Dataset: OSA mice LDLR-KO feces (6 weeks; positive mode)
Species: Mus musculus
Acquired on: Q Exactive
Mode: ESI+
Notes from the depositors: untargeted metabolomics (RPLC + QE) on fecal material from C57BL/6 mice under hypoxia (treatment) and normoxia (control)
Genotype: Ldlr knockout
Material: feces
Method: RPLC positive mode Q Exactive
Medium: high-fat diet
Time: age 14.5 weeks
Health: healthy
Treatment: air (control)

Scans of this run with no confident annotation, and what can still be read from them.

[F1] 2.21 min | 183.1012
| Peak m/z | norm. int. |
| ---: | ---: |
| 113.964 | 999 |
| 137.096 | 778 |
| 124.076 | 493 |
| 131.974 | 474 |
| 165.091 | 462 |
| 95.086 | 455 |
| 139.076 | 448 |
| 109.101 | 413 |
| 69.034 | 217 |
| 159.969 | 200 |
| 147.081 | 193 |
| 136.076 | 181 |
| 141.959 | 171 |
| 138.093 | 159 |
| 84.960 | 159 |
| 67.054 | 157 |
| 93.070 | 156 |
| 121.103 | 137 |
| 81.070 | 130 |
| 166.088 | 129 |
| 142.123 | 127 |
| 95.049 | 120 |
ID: Losses from the precursor: H2O to 165.091, 2 H2O to 147.081, CH2O2 to 137.096, C2H2O3 to 109.101. Small ions: 109.101 C8H13+, 95.086 C7H11+, 93.070 C7H9+, 81.070 C6H9+, 69.034 C4H5O+, 67.054 C5H7+. No formula scored well. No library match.

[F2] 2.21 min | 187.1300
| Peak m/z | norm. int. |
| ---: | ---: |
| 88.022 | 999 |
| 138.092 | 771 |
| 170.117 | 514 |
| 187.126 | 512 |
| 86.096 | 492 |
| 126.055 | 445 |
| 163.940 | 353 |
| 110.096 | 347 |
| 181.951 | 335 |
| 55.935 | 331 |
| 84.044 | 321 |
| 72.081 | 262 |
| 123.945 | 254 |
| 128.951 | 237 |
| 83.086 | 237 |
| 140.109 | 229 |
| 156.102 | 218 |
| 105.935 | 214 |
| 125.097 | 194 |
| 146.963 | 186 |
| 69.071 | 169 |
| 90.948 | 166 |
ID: Small ions: 110.096 C7H12N+. No formula scored well. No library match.

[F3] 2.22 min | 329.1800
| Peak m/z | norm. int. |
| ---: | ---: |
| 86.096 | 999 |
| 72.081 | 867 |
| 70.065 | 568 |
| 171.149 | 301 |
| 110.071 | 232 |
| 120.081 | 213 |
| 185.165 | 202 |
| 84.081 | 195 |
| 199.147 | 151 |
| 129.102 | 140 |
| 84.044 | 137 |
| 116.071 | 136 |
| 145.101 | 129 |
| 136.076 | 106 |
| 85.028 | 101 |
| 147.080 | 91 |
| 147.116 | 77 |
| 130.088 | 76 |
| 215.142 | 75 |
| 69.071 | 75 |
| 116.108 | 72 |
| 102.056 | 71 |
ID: Tentative composition C14H25N4O5+.
Peak formulas, by exact mass: 69.071: C5H9+; 70.065: C4H8N+; 72.081: C4H10N+; 84.044: C4H6NO+; 84.081: C5H10N+; 85.028: C4H5O2+; 86.096: C5H12N+; 102.056: C4H8NO2+; 110.071: C5H8N3+; 116.071: C5H10NO2+; 120.081: C8H10N+; 129.102: C6H13N2O+; 136.076: C8H10NO+; 145.101: C11H13+; 147.080: C10H11O+; 147.116: C11H15+; 171.149: C9H19N2O+; 185.165: C10H21N2O+

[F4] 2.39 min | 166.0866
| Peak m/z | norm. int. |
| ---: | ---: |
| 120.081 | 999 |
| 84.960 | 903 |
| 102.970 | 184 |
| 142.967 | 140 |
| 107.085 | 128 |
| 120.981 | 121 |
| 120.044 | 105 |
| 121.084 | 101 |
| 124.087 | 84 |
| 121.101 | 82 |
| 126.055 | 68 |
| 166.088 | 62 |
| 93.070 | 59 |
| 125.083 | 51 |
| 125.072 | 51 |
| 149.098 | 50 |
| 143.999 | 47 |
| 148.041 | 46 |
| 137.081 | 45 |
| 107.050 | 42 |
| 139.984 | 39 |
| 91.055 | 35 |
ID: Composition C9H12NO2+; not identified further. May be an in-source fragment. Some main peaks are unassigned, so the spectrum may be mixed.

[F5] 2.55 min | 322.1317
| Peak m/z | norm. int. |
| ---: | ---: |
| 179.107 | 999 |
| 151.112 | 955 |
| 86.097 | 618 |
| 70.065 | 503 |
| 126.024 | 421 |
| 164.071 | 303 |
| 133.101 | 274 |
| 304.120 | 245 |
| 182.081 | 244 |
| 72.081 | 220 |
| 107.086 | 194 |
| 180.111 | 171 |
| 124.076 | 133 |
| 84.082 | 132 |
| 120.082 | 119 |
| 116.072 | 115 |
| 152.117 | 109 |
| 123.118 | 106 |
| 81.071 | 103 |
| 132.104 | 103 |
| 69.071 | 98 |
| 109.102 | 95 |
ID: Tentative composition C13H24NO6S+.
Peak formulas, by exact mass: 69.071: C5H9+; 70.065: C4H8N+; 72.081: C4H10N+; 81.071: C6H9+; 84.082: C5H10N+; 86.097: C5H12N+; 107.086: C8H11+; 124.076: C7H10NO+; 133.101: C10H13+; 151.112: C10H15O+; 164.071: C9H10NO2+; 179.107: C11H15O2+; 182.081: C9H12NO3+; 304.120: C13H22NO5S+ (H2O lost)

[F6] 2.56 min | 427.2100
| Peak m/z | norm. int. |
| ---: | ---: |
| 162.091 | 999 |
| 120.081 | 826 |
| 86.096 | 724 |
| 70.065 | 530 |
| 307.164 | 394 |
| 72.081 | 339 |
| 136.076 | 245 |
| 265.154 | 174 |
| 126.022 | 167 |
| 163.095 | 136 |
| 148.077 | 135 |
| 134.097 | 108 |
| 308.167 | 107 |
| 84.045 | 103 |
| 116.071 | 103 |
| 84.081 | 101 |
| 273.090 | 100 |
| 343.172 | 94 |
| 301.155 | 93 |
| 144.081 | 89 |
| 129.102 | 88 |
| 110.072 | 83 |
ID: Tentative composition C20H31N2O8+.
Peak formulas, by exact mass: 70.065: C4H8N+; 72.081: C4H10N+; 84.045: C4H6NO+; 84.081: C5H10N+; 86.096: C5H12N+; 116.071: C5H10NO2+; 120.081: C8H10N+; 129.102: C6H13N2O+; 134.097: C9H12N+; 136.076: C8H10NO+; 144.081: C10H10N+; 162.091: C10H12NO+; 265.154: C14H21N2O3+; 301.155: C17H21N2O3+; 307.164: C16H23N2O4+

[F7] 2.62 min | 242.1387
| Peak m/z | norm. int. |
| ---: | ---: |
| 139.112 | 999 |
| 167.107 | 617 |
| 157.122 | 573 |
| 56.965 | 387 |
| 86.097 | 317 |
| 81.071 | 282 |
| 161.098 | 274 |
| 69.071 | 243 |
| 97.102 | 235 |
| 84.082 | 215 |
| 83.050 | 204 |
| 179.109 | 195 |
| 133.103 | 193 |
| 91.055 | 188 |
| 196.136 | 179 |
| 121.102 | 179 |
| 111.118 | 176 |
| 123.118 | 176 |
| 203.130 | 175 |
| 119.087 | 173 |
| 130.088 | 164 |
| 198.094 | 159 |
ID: [M+H-H2O]+ of C12H21NO5; a weak lead is 10-(carboxymethylamino)-10-oxodecanoic acid, O=C(O)CCCCCCCCC(=O)NCC(=O)O or something close to it. Likely class: Carboxylic acids and derivatives.
Peak formulas, by exact mass: 69.071: C5H9+; 81.071: C6H9+; 83.050: C5H7O+; 84.082: C5H10N+; 86.097: C5H12N+; 91.055: C7H7+; 97.102: C7H13+; 111.118: C8H15+; 139.112: C9H15O+; 157.122: C9H17O2+ (C3H3NO2 lost); 167.107: C10H15O2+ (C2H5NO2 lost)
Ranked candidates for C12H21NO5 [M+H-H2O]+: 10-(carboxymethylamino)-10-oxodecanoic acid, O=C(O)CCCCCCCCC(=O)NCC(=O)O: 0.39; not listed: 0.61

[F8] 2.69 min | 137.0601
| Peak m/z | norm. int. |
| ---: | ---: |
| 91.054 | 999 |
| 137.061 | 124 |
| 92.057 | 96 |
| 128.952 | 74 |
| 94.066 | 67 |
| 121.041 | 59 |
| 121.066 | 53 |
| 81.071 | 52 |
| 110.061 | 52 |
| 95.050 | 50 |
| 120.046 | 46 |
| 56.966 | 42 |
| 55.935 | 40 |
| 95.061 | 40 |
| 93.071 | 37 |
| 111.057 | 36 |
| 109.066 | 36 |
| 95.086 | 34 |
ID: Ion C8H9O2+, likely [M+H]+ of C8H8O2; structure open. A better scan would help confirm this.
Peak formulas, by exact mass: 81.071: C6H9+ (C2O2 lost); 91.054: C7H7+ (CH2O2 lost); 95.050: C6H7O+ (C2H2O lost); 137.061: C8H9O2+ (precursor)
Ranked candidates for C8H8O2 [M+H]+: Phenylacetic acid, O=C(O)Cc1ccccc1: 0.16; not listed: 0.84

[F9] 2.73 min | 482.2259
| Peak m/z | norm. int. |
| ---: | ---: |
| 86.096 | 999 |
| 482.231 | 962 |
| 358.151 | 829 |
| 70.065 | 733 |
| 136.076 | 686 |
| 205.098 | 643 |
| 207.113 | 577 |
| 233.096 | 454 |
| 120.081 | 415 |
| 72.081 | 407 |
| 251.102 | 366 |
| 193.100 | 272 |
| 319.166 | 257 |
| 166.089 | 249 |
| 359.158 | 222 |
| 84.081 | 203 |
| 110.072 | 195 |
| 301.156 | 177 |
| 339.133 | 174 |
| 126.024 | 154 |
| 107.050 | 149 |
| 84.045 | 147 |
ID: Small ions: 136.076 C8H10NO+, 120.081 C8H10N+, 86.096 C5H12N+, 84.081 C5H10N+, 84.045 C4H6NO+, 72.081 C4H10N+, 70.065 C4H8N+. No formula scored well. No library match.

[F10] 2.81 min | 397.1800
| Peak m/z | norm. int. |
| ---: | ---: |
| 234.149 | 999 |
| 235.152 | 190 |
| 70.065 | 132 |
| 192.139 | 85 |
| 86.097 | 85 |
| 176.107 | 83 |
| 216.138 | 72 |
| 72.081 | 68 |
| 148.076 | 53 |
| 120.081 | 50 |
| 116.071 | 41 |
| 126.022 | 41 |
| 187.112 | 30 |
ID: Tentative composition C19H29N2O5S+.
Peak formulas, by exact mass: 70.065: C4H8N+; 72.081: C4H10N+; 86.097: C5H12N+; 116.071: C5H10NO2+; 120.081: C8H10N+; 126.022: C2H8NO3S+; 148.076: C9H10NO+; 176.107: C11H14NO+; 192.139: C12H18NO+; 216.138: C14H18NO+; 234.149: C14H20NO2+

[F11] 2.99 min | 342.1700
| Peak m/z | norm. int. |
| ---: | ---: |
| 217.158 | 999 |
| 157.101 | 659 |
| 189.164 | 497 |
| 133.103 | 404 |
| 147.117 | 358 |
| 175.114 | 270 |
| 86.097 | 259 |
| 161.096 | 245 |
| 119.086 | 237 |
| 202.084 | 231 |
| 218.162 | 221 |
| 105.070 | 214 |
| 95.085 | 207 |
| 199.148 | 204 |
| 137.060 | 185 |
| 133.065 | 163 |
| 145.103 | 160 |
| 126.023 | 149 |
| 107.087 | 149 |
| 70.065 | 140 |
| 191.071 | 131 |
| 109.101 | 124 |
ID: Tentative composition C20H24NO4+. This ion alone may not settle the call.
Peak formulas, by exact mass: 70.065: C4H8N+; 86.097: C5H12N+; 95.085: C7H11+; 105.070: C8H9+; 107.087: C8H11+; 109.101: C8H13+; 119.086: C9H11+; 133.065: C9H9O+; 137.060: C8H9O2+; 147.117: C11H15+; 157.101: C12H13+; 161.096: C11H13O+; 189.164: C14H21+; 191.071: C11H11O3+; 199.148: C15H19+; 217.158: C15H21O+

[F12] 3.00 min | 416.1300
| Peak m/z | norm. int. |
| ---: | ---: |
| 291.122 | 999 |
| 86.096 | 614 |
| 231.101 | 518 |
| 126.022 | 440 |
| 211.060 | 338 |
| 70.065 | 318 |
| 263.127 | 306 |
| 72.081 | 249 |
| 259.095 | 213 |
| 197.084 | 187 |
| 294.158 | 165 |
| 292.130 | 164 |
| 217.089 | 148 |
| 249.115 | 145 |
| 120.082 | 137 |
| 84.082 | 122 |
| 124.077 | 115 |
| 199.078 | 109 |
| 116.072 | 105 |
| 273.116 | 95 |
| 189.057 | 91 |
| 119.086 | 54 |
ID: Small ions: 119.086 C9H11+, 86.096 C5H12N+, 84.082 C5H10N+, 72.081 C4H10N+, 70.065 C4H8N+. No formula scored well. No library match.

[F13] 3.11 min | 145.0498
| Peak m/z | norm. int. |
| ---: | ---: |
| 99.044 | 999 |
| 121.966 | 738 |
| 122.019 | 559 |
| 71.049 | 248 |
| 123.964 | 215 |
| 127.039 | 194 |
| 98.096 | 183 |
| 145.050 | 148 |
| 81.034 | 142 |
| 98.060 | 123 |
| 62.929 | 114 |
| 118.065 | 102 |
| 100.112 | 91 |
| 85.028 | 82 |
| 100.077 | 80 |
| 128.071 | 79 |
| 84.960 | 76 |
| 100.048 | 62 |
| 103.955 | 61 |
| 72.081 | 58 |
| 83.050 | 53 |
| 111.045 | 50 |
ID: Composition C6H9O4+; not identified further. Some main peaks are unassigned, so the spectrum may be mixed.

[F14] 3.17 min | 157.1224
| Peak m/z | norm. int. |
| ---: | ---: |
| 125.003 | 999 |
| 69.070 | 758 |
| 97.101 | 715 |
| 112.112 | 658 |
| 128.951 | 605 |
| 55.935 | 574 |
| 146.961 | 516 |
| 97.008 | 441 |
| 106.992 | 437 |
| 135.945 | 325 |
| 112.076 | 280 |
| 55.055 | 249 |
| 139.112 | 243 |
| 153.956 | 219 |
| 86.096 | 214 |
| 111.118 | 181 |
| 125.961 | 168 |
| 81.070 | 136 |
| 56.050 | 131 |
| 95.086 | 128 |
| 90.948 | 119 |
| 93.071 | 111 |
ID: Losses from the precursor: H2O to 139.112, CH2O2 to 111.118, C2H4O2 to 97.101. Small ions: 112.112 C7H14N+, 97.101 C7H13+, 95.086 C7H11+, 86.096 C5H12N+, 81.070 C6H9+, 69.070 C5H9+, 55.055 C4H7+. No formula scored well. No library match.

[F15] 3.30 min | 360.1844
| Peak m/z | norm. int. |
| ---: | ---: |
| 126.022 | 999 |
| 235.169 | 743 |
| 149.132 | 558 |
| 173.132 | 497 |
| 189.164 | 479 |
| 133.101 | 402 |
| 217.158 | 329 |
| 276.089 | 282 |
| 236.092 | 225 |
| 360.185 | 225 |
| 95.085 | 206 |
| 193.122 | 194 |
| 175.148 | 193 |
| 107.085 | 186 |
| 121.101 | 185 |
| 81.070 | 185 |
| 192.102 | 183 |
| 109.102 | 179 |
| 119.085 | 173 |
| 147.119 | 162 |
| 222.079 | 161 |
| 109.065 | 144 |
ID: Ion C17H30NO5S+, likely [M+H]+ of C17H29NO5S; structure open.
Peak formulas, by exact mass: 81.070: C6H9+; 95.085: C7H11+; 107.085: C8H11+; 109.065: C7H9O+; 109.102: C8H13+; 119.085: C9H11+; 121.101: C9H13+; 126.022: C2H8NO3S+; 133.101: C10H13+; 149.132: C11H17+; 173.132: C13H17+; 175.148: C13H19+; 189.164: C14H21+; 192.102: C11H14NO2+; 193.122: C12H17O2+; 217.158: C15H21O+; 222.079: C8H16NO4S+; 235.169: C15H23O2+; 276.089: C11H18NO5S+ (C6H12 lost); 360.185: C17H30NO5S+ (precursor)

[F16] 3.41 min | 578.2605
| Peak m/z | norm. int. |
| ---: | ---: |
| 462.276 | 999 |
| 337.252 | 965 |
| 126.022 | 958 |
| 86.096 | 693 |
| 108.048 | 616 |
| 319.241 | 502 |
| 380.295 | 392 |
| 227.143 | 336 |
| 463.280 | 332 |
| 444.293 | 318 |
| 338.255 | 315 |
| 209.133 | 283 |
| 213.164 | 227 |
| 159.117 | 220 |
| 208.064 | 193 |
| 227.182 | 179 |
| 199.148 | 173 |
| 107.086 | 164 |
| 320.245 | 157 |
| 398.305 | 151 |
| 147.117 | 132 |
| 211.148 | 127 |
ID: Small ions: 159.117 C12H15+, 147.117 C11H15+, 107.086 C8H11+, 86.096 C5H12N+. Formula candidates: C30H44NO6S2+ (score 0.09, explains 95%). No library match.

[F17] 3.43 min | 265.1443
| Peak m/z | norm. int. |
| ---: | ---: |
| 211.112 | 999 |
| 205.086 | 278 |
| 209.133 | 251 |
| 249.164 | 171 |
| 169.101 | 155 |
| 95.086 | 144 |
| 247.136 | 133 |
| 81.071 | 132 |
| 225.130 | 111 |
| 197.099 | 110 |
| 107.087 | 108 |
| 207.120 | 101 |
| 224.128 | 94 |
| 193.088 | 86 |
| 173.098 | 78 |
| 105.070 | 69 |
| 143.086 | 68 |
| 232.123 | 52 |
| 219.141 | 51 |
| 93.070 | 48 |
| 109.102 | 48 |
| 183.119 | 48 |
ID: Tentative composition C15H21O4+.
Peak formulas, by exact mass: 81.071: C6H9+; 93.070: C7H9+; 95.086: C7H11+; 105.070: C8H9+; 107.087: C8H11+; 109.102: C8H13+; 143.086: C11H11+; 169.101: C13H13+ (C2H8O4 lost); 205.086: C12H13O3+ (C3H8O lost); 211.112: C15H15O+ (3 H2O lost)
Ranked candidates for C15H20O4 [M+H]+: Illudin S, CC1=C2C(=CC(C)(CO)C2O)C(=O)C(C)(O)C12CC2: 0.11; Amaralin, C=C1C(=O)OC2CC(C)C3C4OC4C(O)C3(C)CC12: 0.06; not listed: 0.83

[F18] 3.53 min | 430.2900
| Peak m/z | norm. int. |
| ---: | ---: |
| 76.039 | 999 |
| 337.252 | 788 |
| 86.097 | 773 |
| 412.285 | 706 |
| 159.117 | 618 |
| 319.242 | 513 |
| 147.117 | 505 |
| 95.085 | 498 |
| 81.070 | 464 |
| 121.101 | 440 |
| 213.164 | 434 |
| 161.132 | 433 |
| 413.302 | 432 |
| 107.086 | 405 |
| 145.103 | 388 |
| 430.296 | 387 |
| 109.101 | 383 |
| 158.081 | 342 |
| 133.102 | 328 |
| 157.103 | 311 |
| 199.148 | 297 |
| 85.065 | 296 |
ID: Small ions: 161.132 C12H17+, 159.117 C12H15+, 147.117 C11H15+, 133.102 C10H13+, 121.101 C9H13+, 109.101 C8H13+, 107.086 C8H11+, 95.085 C7H11+, 86.097 C5H12N+, 81.070 C6H9+, 76.039 C2H6NO2+. No formula scored well. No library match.

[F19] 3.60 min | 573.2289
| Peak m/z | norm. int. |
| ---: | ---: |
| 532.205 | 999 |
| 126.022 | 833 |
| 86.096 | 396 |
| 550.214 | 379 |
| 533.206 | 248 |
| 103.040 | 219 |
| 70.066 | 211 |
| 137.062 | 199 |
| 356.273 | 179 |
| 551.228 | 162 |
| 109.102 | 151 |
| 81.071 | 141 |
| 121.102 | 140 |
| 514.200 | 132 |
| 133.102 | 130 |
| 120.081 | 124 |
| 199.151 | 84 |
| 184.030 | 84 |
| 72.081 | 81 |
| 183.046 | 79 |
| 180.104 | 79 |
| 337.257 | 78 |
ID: Small ions: 120.081 C8H10N+, 109.102 C8H13+, 103.040 C4H7O3+, 86.096 C5H12N+, 81.071 C6H9+, 72.081 C4H10N+, 70.066 C4H8N+. No formula scored well. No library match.

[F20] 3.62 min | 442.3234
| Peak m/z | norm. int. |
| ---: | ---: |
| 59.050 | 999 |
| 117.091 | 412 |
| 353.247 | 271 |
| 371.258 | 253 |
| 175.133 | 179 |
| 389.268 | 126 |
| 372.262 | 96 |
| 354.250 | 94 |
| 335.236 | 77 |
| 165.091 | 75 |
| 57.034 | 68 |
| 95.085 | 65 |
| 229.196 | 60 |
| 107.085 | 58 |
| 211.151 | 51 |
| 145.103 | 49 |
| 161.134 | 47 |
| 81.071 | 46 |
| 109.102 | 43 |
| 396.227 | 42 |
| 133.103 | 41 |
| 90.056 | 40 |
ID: Small ions: 107.085 C8H11+, 95.085 C7H11+, 59.050 C3H7O+, 57.034 C3H5O+. No formula scored well. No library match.

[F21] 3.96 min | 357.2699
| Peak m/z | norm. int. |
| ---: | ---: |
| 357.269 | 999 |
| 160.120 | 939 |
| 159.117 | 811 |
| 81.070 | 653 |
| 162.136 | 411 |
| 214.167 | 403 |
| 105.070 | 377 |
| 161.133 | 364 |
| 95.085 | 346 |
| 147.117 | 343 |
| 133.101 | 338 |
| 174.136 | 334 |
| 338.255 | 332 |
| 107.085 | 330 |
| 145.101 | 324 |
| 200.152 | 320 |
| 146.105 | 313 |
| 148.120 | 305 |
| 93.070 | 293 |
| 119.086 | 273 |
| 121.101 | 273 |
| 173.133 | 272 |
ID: Small ions: 147.117 C11H15+, 145.101 C11H13+, 133.101 C10H13+, 121.101 C9H13+, 119.086 C9H11+, 107.085 C8H11+, 105.070 C8H9+, 95.085 C7H11+, 93.070 C7H9+, 81.070 C6H9+. No formula scored well. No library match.

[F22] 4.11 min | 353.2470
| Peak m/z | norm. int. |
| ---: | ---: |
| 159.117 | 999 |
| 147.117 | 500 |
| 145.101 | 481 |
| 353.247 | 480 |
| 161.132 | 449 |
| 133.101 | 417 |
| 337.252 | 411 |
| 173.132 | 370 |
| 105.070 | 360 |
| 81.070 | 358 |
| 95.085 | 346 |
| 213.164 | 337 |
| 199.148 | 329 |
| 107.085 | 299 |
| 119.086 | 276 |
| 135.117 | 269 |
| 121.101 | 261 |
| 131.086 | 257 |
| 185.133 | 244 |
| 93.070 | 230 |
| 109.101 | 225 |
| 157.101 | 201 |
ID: Composition C24H33O2+; not identified further. A better scan would help confirm this.
Peak formulas, by exact mass: 81.070: C6H9+; 93.070: C7H9+; 95.085: C7H11+; 105.070: C8H9+; 107.085: C8H11+; 109.101: C8H13+; 119.086: C9H11+; 121.101: C9H13+; 131.086: C10H11+; 133.101: C10H13+; 135.117: C10H15+; 145.101: C11H13+; 147.117: C11H15+; 157.101: C12H13+; 159.117: C12H15+; 161.132: C12H17+; 173.132: C13H17+; 185.133: C14H17+; 199.148: C15H19+; 213.164: C16H21+; 353.247: C24H33O2+ (precursor)
